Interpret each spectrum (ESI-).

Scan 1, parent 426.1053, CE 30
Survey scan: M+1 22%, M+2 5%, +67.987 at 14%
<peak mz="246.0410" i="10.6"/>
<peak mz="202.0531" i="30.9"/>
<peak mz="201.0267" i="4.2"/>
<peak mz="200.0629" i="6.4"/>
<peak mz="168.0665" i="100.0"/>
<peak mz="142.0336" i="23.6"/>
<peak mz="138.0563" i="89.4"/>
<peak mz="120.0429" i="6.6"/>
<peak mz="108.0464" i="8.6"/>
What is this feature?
Neutral losses: C6H12O6 to 246.0410. Candidate ion formulas, none certain: C15H24NO11S- (95% of fragment height). It comes off at 189 s.

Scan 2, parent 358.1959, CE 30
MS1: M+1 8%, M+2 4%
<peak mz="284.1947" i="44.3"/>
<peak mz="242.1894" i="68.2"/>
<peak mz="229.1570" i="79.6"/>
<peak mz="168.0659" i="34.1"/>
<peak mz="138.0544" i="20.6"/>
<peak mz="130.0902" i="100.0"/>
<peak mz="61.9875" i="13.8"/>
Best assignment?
Neutral losses: C2H2O3 to 284.1947, C5H7NO3 to 229.1570. It comes off at 190 s.

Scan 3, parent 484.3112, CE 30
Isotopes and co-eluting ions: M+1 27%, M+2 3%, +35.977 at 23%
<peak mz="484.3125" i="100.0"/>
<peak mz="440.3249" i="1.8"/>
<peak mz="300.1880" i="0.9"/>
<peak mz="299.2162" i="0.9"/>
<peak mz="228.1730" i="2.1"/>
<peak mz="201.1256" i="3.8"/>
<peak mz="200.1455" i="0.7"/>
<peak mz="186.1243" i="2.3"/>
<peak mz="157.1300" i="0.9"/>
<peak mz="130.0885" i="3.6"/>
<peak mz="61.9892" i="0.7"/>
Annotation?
Neutral losses: CO2 to 440.3249. Fragments with one fitting formula: 130.0885 C6H12NO2-. It comes off at 193 s.

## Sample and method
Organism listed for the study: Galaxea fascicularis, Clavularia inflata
Acquired on: ABI Sciex 6600 TripleTOF
Preparation in this study: Frozen holobiont ground, extracted with methanol/acetonitrile/water (2:2:1), dried, reconstituted in acetonitrile/water; HILIC (BEH Amide) LC-MS/MS on TripleTOF 6600, IDA, positive and negative modes.
Time: 72 h
Treatment: heat stress (33 °C)
Material: whole coral holobiont
Method: HILIC, negative mode
Sample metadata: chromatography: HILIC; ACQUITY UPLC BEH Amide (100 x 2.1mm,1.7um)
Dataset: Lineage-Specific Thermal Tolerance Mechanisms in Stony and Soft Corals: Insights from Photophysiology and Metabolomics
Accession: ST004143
